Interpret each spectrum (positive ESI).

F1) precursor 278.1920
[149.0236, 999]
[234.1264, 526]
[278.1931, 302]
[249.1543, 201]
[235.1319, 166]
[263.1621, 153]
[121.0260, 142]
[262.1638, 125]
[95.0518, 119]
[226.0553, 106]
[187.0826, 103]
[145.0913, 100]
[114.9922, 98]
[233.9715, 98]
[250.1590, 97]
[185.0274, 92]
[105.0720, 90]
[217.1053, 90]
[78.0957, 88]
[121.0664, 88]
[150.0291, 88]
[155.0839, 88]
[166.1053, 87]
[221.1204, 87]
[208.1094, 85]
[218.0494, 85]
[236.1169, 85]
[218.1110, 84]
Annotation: Tentative composition C20H24N+. A better scan would help confirm this. Some main peaks are unassigned, so the spectrum may be mixed. RT 13.3 min.

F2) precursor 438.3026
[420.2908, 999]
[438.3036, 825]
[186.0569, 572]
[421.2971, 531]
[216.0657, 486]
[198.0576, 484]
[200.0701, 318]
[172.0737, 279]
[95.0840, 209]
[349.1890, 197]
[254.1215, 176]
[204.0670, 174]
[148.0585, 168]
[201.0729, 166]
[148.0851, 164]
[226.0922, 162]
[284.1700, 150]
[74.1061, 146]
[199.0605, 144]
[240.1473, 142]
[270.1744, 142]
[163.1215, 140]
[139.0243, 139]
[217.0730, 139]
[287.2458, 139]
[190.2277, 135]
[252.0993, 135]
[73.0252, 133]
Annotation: Tentative composition C28H40NO3+. A better scan would help confirm this. RT 13.5 min.

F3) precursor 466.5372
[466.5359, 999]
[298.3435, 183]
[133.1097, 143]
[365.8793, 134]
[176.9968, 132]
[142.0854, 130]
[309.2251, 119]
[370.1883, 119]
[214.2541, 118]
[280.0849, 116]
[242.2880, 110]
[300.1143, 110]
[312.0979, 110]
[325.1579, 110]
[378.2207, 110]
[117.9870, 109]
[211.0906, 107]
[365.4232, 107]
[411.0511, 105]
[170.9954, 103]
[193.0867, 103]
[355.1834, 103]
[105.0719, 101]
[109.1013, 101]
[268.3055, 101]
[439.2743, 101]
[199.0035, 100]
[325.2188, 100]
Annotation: Tentative composition C32H68N+. A better scan would help confirm this. Some main peaks are unassigned, so the spectrum may be mixed. RT 13.7 min.

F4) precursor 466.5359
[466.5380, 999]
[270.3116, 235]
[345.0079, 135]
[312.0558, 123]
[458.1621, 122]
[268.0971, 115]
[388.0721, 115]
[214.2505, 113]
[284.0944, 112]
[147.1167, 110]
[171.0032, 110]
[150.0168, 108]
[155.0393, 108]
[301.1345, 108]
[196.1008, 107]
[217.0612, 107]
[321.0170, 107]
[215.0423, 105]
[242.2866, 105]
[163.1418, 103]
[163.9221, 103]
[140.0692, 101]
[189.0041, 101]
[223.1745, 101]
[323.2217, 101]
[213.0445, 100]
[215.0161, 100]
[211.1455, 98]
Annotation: Tentative composition C32H68N+. A better scan would help confirm this. Some main peaks are unassigned, so the spectrum may be mixed. RT 13.8 min.

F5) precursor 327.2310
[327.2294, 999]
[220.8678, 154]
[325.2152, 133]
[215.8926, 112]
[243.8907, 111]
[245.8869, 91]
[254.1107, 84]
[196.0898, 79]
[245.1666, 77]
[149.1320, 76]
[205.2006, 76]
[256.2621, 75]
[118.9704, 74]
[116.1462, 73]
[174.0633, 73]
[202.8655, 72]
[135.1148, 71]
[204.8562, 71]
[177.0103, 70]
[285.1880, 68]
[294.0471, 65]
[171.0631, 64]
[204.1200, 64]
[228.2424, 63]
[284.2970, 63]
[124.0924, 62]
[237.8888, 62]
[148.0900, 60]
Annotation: Tentative composition C20H32NaO2+. Another ion of the same compound would help confirm this. RT 13.8 min.

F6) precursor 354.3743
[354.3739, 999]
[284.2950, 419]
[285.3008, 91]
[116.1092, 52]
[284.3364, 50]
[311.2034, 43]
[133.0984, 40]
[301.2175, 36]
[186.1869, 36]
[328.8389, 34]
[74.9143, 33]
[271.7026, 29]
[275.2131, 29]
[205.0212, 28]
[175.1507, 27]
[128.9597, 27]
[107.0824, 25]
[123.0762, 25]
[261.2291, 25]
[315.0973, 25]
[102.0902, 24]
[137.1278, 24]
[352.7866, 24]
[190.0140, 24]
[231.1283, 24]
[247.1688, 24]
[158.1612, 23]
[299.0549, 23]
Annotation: Likely formula C23H47NO ([M+H]+, ion C23H48NO+). Class: Fatty Acyls. Estimated probability 0.79. RT 13.8 min.
Fragment ions: 102.0902 C5H12NO+; 186.1869 C11H24NO+; 284.2950 C18H38NO+ loss of C5H10; 354.3739 precursor
Chance of each structure for C23H47NO [M+H]+: amylamine-C18:0, CCCCCCCCCCCCCCCCCC(=O)NCCCCC (8%); N-(3-methylbutyl)octadecanamide, CCCCCCCCCCCCCCCCCC(=O)NCCC(C)C (5%); other (87%)

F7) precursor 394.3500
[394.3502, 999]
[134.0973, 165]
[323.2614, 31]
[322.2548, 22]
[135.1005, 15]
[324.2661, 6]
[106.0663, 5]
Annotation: [M+H]+ of C28H43N, probably DODPA, CC(C)(C)CC(C)(C)c1ccc(Nc2ccc(C(C)(C)CC(C)(C)C)cc2)cc1. Class: Benzene and substituted derivatives. Estimated probability 0.71. RT 14.1 min.
Fragment ions: 134.0973 C9H12N+; 322.2548 C23H32N+ (piece *C(C)(C)c1ccc(Nc2ccc(C(C)(C)CC(C)(C)C)cc2)cc1); 394.3502 precursor
Chance of each structure for C28H43N [M+H]+: DODPA, CC(C)(C)CC(C)(C)c1ccc(Nc2ccc(C(C)(C)CC(C)(C)C)cc2)cc1 (71%); CCCCCC(C)(C)c1ccc(Nc2ccc(C(C)(C)CCCCC)cc2)cc1 (12%); CCC(C)(C)C(C)(C)c1ccc(Nc2ccc(C(C)(C)C(C)(C)CC)cc2)cc1 (4%); other (13%)

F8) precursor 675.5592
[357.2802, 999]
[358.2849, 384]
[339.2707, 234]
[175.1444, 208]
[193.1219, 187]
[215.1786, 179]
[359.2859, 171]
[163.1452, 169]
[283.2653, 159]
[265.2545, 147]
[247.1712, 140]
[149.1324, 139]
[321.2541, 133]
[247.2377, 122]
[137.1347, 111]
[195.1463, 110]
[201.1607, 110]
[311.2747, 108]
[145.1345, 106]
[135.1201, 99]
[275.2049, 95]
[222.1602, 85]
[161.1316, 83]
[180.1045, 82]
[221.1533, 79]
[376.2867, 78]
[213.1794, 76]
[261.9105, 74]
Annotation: Likely formula C42H74O6 ([M+H]+, ion C42H75O6+). Class: Steroids and steroid derivatives. Estimated probability 0.83. RT 14.2 min.
Fragment ions: 149.1324 C11H17+; 161.1316 C12H17+; 193.1219 C12H17O2+; 215.1786 C16H23+; 221.1533 C14H21O2+; 247.1712 C16H23O2+; 265.2545 C18H33O+; 283.2653 C18H35O2+; 311.2747 C23H35+; 321.2541 C24H33+; 339.2707 C24H35O+; 357.2802 C24H37O2+
Chance of each structure for C42H74O6 [M+H]+: CCCCCCC(O)CCCCCCCCCCC(=O)OC1CCC2(C)C(CCC3C2CC(O)C2(C)C(C(C)CCC(=O)O)CCC32)C1 (in silico) (8%); CCCCCCC(O)CCCCCCCCCCC(=O)OC1CCC2(C)C(C1)CC(O)C1C2CCC2(C)C(C(C)CCC(=O)O)CCC12 (in silico) (6%); other (86%)

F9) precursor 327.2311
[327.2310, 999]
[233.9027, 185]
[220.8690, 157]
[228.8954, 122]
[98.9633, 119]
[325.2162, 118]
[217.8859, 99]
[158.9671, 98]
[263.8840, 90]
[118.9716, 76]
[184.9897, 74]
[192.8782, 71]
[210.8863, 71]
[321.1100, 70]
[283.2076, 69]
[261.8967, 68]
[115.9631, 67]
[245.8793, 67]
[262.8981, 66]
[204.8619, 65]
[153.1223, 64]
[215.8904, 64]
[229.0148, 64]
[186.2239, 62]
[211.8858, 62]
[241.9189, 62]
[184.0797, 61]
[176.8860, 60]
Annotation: Tentative composition C22H31O2+. A better scan would help confirm this. RT 14.3 min.

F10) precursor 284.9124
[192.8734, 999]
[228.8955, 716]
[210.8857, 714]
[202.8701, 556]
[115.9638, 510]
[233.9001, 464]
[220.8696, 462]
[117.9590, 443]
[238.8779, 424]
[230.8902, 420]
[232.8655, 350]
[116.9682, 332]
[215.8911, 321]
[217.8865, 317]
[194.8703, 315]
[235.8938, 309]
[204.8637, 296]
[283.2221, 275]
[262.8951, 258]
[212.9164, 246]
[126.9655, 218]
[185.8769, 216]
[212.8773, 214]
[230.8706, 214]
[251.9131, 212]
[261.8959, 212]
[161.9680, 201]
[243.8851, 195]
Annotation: Reads as inorganic or metal-containing ion. A better scan would help confirm this. Estimated probability 0.78. RT 15.7 min.

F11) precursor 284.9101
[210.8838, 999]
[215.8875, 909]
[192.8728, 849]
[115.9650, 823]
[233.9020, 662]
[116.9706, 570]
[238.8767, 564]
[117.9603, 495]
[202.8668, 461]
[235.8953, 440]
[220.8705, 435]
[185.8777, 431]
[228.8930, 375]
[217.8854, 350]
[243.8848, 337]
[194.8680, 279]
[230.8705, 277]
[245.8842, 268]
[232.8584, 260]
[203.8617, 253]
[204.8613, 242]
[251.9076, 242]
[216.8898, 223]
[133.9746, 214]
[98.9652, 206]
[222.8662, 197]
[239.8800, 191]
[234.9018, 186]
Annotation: Reads as inorganic or metal-containing ion. Estimated probability 0.80. RT 15.7 min.

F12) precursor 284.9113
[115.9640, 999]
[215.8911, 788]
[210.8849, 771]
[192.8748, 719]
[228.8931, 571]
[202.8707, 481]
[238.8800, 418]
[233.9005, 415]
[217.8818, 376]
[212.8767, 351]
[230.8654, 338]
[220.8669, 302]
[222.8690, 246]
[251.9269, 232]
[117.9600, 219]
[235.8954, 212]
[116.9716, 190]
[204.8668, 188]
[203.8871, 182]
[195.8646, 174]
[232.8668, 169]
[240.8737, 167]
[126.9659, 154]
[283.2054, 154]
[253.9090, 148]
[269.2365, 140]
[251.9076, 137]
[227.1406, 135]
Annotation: Reads as inorganic or metal-containing ion. Estimated probability 0.80. RT 15.8 min.

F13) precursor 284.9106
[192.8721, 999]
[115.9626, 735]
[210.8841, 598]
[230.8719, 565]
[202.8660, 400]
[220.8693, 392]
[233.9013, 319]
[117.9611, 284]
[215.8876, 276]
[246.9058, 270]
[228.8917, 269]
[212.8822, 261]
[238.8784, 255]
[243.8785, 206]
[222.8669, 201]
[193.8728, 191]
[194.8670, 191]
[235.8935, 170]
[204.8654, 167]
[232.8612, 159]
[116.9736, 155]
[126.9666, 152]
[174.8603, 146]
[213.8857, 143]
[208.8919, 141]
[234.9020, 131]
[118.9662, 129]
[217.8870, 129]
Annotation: Reads as inorganic or metal-containing ion. Estimated probability 0.80. RT 15.9 min.

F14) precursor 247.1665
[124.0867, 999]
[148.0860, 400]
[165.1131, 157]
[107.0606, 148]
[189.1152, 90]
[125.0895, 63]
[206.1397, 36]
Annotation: Tentative composition C12H19N6+. Estimated probability 0.74. RT 16.2 min.
Fragment ions: 107.0606 C6H7N2+; 124.0867 C6H10N3+; 148.0860 C8H10N3+ loss of C4H9N3; 165.1131 C8H13N4+ loss of C4H6N2; 189.1152 C10H13N4+ loss of C2H6N2

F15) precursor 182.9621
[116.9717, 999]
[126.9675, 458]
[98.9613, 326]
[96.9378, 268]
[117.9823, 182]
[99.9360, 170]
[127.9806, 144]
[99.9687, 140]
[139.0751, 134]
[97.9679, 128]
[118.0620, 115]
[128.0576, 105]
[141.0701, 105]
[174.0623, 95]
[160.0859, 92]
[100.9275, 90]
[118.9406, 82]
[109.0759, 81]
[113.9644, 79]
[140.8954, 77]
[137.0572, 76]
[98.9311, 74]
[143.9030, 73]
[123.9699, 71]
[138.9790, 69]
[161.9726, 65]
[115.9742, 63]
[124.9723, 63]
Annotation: Reads as inorganic or metal-containing ion. A better scan would help confirm this. Estimated probability 0.78. RT 16.3 min.

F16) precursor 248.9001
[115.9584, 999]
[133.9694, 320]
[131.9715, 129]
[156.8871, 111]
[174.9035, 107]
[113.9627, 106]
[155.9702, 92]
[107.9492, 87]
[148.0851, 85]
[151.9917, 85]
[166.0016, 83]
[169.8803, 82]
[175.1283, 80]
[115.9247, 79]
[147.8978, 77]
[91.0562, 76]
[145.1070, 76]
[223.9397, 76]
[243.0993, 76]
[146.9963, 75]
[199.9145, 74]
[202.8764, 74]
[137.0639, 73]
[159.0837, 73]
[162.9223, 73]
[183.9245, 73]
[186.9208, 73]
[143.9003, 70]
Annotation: Reads as inorganic or metal-containing ion. A better scan would help confirm this. Estimated probability 0.78. RT 16.8 min.

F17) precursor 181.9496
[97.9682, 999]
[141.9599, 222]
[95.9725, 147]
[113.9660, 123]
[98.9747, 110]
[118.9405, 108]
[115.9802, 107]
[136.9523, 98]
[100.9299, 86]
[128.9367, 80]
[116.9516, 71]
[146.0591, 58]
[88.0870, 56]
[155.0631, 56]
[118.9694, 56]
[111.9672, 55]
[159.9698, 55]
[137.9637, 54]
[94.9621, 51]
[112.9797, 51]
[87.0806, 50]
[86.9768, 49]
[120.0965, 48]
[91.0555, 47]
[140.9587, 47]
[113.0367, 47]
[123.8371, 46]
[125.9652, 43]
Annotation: Reads as inorganic or metal-containing ion. A better scan would help confirm this. Estimated probability 0.76. RT 16.9 min.

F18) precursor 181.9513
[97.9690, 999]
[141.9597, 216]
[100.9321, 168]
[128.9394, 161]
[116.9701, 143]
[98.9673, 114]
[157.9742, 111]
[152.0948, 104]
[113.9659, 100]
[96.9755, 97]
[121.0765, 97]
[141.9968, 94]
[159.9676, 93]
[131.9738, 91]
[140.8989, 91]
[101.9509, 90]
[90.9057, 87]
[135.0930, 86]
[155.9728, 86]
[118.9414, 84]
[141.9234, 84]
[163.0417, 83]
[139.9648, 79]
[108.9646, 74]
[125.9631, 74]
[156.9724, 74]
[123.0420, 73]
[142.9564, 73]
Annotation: Reads as inorganic or metal-containing ion. A better scan would help confirm this. Estimated probability 0.78. RT 17.0 min.

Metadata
Organisms in the study include: Homo sapiens, Rattus norvegicus
Acquired on: maXis
Preparation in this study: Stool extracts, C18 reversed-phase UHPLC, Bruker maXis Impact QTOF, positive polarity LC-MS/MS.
Material: stool
Method: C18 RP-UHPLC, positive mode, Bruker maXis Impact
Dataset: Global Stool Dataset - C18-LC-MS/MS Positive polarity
Tags: Stool
Repository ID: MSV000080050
